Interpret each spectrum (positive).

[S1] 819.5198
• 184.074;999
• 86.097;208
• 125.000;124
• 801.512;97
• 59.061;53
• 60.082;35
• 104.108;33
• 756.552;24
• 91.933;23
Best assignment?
Low-mass fragments fit 86.097 C5H12N+, 59.061 C2H7N2+. Eluted at 8.5 min.

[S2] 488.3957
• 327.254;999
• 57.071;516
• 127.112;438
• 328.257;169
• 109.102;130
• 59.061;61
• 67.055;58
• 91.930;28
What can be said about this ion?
Best ion formula, uncertain: C27H54NO6+. Eluted at 8.5 min.
Assigned peaks: 57.071 C4H9+; 67.055 C5H7+; 109.102 C8H13+; 127.112 C8H15O+; 327.254 C19H35O4+ (loss of C8H19NO2)

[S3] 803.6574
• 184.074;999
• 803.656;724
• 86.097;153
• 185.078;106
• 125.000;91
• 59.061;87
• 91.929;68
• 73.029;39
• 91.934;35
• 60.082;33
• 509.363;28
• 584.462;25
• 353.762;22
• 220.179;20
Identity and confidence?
Low-mass fragments fit 86.097 C5H12N+, 59.061 C2H7N2+. Eluted at 8.5 min.

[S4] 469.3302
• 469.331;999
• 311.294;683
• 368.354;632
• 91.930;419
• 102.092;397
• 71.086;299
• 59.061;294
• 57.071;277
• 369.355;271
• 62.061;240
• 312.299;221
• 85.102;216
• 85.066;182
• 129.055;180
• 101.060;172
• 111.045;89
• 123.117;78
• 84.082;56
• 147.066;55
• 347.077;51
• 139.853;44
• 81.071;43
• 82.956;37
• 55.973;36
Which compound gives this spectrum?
Best ion formula, uncertain: C28H46NaO4+. Another ion of the same compound would help confirm this. Eluted at 8.5 min.
Assigned peaks: 57.071 C4H9+; 71.086 C5H11+; 81.071 C6H9+; 85.066 C5H9O+; 85.102 C6H13+; 101.060 C5H9O2+; 111.045 C6H7O2+; 123.117 C9H15+; 129.055 C6H9O3+; 147.066 C6H11O4+; 311.294 C20H39O2+ (loss of C8H7NaO2); 469.331 C28H46NaO4+ (precursor)

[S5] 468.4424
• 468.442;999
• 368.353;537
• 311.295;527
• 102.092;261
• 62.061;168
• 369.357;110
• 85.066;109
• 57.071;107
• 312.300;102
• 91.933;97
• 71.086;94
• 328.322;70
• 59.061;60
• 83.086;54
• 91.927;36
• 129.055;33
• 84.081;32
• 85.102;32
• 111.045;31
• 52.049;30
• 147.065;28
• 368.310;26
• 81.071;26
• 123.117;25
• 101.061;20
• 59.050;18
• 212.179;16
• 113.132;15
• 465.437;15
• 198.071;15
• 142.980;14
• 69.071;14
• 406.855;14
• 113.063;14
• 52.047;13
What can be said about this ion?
[M+H]+ of C29H57NO3; a weak lead is CCCCCCCCCCCCCCCCCC(=O)OCCN1C(C)(C)CC(O)CC1(C)C or something close to it. Likely class: Fatty Acyls. Eluted at 8.5 min.
Assigned peaks: 57.071 C4H9+; 62.061 C2H8NO+; 71.086 C5H11+; 81.071 C6H9+; 83.086 C6H11+; 84.081 C5H10N+; 85.066 C5H9O+; 85.102 C6H13+; 102.092 C5H12NO+; 111.045 C6H7O2+; 123.117 C9H15+; 129.055 C6H9O3+; 311.295 C20H39O2+ (loss of C9H19NO); 328.322 C20H42NO2+ (loss of C9H16O); 368.353 C23H46NO2+ (loss of C6H12O); 468.442 C29H58NO3+ (precursor)
Ranked candidates for C29H57NO3 [M+H]+: CCCCCCCCCCCCCCCCCC(=O)OCCN1C(C)(C)CC(O)CC1(C)C: 0.69; something else: 0.31

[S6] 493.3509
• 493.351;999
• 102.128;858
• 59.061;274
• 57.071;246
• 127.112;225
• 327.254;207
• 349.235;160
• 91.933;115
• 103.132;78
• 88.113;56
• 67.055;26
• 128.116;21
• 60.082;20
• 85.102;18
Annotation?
The ion is C27H50NaO6+. Eluted at 8.5 min.

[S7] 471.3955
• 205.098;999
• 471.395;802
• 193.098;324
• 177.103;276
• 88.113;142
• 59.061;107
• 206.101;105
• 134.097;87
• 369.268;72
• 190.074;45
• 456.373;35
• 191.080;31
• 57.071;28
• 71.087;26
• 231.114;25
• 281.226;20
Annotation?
Candidate ion formulas, none certain: C30H51N2O2+, score 0.72. If right, neutral C30H50N2O2, [M+H]+. Under C30H51N2O2+: peaks explained: 205.098 C11H13N2O2+, 193.098 C10H13N2O2+, 177.103 C10H13N2O+, 134.097 C9H12N+, 88.113 C5H14N+, 59.061 C2H7N2+. Eluted at 8.5 min.

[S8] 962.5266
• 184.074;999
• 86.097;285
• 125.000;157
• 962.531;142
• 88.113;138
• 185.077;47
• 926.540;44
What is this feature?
Low-mass fragments fit 88.113 C5H14N+, 86.097 C5H12N+. Eluted at 8.5 min.

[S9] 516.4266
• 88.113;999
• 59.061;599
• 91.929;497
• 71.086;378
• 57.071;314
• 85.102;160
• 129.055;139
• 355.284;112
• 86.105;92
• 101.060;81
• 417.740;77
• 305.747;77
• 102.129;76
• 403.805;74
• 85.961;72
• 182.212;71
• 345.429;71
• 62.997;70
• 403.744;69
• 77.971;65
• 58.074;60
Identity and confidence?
The ion is C29H58NO6+. Likely class: Glycerolipids. A better scan would help confirm this. Eluted at 8.6 min.
Assigned peaks: 57.071 C4H9+; 71.086 C5H11+; 85.102 C6H13+; 101.060 C5H9O2+; 129.055 C6H9O3+; 355.284 C21H39O4+ (loss of C8H19NO2)

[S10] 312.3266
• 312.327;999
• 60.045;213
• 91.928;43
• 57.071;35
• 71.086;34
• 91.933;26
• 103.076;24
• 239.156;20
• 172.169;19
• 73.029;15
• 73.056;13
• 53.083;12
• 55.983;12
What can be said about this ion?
Best ion formula, uncertain: C20H42NO+. A better scan would help confirm this. Eluted at 8.6 min.
Assigned peaks: 57.071 C4H9+; 60.045 C2H6NO+; 71.086 C5H11+; 312.327 C20H42NO+ (precursor)
Ranked candidates for C20H41NO [M+H]+: N-octadecylacetamide, CCCCCCCCCCCCCCCCCCNC(C)=O: 0.07; 4-hexadecylmorpholine, CCCCCCCCCCCCCCCCN1CCOCC1: 0.04; something else: 0.89

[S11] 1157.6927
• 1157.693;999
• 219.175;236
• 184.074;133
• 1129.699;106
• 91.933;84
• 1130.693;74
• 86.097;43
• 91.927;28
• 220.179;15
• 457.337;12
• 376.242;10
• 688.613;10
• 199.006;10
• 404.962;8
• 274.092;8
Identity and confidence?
Losses from the precursor: CO to 1129.699. Low-mass fragments fit 86.097 C5H12N+. Eluted at 8.6 min.

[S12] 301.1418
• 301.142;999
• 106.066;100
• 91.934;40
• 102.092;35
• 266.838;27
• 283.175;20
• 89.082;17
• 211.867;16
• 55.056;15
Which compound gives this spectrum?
Low-mass fragments fit 106.066 C7H8N+, 55.056 C4H7+. Eluted at 8.7 min.

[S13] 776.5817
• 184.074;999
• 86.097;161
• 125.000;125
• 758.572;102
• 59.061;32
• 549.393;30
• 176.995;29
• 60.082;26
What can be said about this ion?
Ion C42H83NO9P+, likely [M+H]+ of C42H82NO9P; structure open. Likely class: Glycerophospholipids. Eluted at 8.7 min.
Assigned peaks: 86.097 C5H12N+; 125.000 C2H6O4P+; 758.572 C42H81NO8P+ (loss of H2O)

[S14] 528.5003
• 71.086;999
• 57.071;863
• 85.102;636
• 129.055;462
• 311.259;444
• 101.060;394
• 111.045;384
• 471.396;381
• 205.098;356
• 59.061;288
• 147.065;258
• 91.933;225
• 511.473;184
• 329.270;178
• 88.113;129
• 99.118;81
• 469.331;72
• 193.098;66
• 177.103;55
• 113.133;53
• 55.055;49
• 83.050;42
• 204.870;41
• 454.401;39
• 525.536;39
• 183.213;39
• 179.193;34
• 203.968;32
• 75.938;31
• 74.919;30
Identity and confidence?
Ion C32H66NO4+, likely [M+NH4]+ of C32H62O4; structure open. Likely class: Fatty Acyls. Eluted at 8.8 min.
Assigned peaks: 55.055 C4H7+; 57.071 C4H9+; 71.086 C5H11+; 83.050 C5H7O+; 85.102 C6H13+; 99.118 C7H15+; 101.060 C5H9O2+; 111.045 C6H7O2+; 113.133 C8H17+; 129.055 C6H9O3+; 147.065 C6H11O4+; 329.270 C19H37O4+ (loss of C13H29N); 511.473 C32H63O4+ (loss of NH3)
Ranked candidates for C32H62O4 [M+NH4]+: bis(11-methyldodecyl) hexanedioate, CC(C)CCCCCCCCCCOC(=O)CCCCC(=O)OCCCCCCCCCCC(C)C: 0.16; ditridecyl hexanedioate, CCCCCCCCCCCCCOC(=O)CCCCC(=O)OCCCCCCCCCCCCC: 0.12; something else: 0.72

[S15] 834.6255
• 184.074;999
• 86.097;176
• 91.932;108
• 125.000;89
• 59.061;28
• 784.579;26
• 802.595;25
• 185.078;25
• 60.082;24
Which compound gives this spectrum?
A weak lead: PC 37:1;O2, C45H88NO10P, [M+H]+. Eluted at 8.8 min.
Assigned peaks: 86.097 C5H12N+; 125.000 C2H6O4P+

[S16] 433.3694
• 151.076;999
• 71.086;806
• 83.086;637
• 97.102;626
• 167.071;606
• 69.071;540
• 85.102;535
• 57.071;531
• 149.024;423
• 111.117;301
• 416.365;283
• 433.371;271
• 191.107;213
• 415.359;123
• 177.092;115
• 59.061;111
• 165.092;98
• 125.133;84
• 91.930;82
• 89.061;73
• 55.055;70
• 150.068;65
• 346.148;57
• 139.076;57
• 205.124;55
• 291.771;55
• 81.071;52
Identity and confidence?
The ion is C28H49O3+. Likely class: Prenol lipids. A better scan would help confirm this. Eluted at 8.8 min.
Assigned peaks: 55.055 C4H7+; 57.071 C4H9+; 69.071 C5H9+; 71.086 C5H11+; 81.071 C6H9+; 83.086 C6H11+; 85.102 C6H13+; 97.102 C7H13+; 111.117 C8H15+; 125.133 C9H17+; 139.076 C8H11O2+; 151.076 C9H11O2+; 165.092 C10H13O2+; 167.071 C9H11O3+; 177.092 C11H13O2+; 191.107 C12H15O2+; 205.124 C13H17O2+; 415.359 C28H47O2+ (loss of H2O); 416.365 C28H48O2+•; 433.371 C28H49O3+ (precursor)
Ranked candidates for C28H48O3 [M+H]+: beta-Tocopheryl quinone, CC1=CC(=O)C(C)=C(CCC(C)(O)CCCC(C)CCCC(C)CCCC(C)C)C1=O: 0.09; CC1=C(C)C2(O)OC(C)(CCCC(C)CCCC(C)CCCC(C)C)CCC2=CC1=O: 0.09; gamma-tocopherylquinone, CC1=C(C)C(=O)C(CCC(C)(O)CCCC(C)CCCC(C)CCCC(C)C)=CC1=O: 0.05; something else: 0.77

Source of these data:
Sample origin: Homo sapiens
MS platform: Q-Exactive
Preparation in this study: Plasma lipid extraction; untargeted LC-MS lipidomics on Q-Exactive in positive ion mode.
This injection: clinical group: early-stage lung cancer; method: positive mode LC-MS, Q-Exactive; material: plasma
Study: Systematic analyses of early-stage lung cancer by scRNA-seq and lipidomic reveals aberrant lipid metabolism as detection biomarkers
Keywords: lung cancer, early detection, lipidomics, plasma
